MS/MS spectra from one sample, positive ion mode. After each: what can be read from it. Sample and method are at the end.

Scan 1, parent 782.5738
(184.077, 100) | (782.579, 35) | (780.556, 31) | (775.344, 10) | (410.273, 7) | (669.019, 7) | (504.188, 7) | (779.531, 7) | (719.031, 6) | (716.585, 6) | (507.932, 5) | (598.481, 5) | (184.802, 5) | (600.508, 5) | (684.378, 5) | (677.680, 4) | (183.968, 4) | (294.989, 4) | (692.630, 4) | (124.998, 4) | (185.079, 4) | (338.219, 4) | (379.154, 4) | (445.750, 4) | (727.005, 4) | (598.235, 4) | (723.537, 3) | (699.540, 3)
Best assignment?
Tentative composition C42H82NNaO8P+. Class: Glycerophospholipids. Retention time: 272 s.
Fragment ions: 184.077 C12H10NO+

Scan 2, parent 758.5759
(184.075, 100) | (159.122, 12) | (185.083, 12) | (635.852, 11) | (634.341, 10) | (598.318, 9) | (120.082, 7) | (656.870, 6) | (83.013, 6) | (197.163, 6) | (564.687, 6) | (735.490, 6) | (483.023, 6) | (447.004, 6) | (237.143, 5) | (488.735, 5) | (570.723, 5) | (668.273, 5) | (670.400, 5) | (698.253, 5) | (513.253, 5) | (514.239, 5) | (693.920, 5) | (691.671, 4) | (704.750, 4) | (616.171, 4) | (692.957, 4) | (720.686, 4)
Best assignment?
Probably PC 34:2, C42H80NO8P, as [M+H]+. This scan alone may not settle the call. Retention time: 245 s.
Fragment ions: 120.082 C8H10N+; 83.013 C4H3O2+

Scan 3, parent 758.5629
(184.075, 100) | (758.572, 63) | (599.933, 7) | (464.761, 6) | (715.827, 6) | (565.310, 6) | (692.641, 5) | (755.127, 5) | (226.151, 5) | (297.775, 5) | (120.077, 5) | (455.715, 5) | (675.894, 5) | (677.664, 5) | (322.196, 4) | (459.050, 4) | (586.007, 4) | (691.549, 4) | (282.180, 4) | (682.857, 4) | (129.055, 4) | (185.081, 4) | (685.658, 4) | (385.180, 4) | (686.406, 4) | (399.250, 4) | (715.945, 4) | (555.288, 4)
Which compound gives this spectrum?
Probably PC 34:2, C42H80NO8P, as [M+H]+. Retention time: 253 s.
Fragment ions: 758.572 C42H81NO8P+ (precursor); 282.180 C12H29NO4P+; 129.055 C6H9O3+

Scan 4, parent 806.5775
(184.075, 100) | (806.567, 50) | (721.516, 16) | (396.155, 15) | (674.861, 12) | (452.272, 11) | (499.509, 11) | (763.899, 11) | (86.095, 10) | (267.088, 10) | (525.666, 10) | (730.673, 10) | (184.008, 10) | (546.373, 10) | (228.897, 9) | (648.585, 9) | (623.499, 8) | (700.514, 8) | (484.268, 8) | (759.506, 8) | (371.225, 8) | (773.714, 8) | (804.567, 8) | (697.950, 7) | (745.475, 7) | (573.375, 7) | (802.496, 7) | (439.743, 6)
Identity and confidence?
Tentatively the lipid PC 38:6 (C46H80NO8P, [M+H]+). This scan alone may not settle the call. Retention time: 267 s.
Fragment ions: 806.567 C46H81NO8P+ (precursor); 721.516 C42H74O7P+ (C4H7NO lost); 499.509 C32H67O3+; 452.272 C21H43NO7P+; 86.095 C5H12N+

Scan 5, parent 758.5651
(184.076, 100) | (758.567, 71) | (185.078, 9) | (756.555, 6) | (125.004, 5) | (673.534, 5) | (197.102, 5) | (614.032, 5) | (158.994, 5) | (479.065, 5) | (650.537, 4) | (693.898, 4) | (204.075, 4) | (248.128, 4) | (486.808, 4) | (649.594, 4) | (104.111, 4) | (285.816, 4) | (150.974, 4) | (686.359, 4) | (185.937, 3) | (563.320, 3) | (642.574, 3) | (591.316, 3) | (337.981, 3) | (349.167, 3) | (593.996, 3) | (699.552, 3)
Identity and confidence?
Probably PC 34:2, C42H80NO8P, as [M+H]+. Retention time: 254 s.
Fragment ions: 758.567 C42H81NO8P+ (precursor); 248.128 C14H18NO3+; 184.076 C12H10NO+

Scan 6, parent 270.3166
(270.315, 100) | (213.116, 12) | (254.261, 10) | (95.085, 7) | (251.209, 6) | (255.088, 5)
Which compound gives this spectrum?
Tentative composition C18H40N+. Retention time: 244 s.

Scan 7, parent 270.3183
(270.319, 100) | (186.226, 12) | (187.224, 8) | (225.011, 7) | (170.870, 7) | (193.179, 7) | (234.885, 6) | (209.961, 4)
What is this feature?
The ion is C18H40N+. This scan alone may not settle the call. Retention time: 243 s.

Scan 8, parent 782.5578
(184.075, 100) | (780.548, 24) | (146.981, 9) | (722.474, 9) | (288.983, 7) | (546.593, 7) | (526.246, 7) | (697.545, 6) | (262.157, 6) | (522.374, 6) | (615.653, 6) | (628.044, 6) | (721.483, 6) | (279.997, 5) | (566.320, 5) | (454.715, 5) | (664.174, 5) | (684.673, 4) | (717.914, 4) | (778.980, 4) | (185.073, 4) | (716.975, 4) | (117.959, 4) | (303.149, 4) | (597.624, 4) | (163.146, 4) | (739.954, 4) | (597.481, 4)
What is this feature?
Tentative composition C42H82NNaO8P+. Class: Glycerophospholipids. Another ion of the same compound would help confirm this. Retention time: 265 s.
Fragment ions: 546.593 C38H76N+; 146.981 C2H5NaO4P+

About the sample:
Organism or sample type: Homo sapiens
Acquired on: maXis
Preparation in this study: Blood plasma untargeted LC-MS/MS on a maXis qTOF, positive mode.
Material: blood plasma
Method: LC-MS/MS positive mode maXis
Time: 480 min after dosing
Clinical group: after antibiotics
Treatment: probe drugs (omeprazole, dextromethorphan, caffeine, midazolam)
Study: INN - Drug Metabolism Blood
Repository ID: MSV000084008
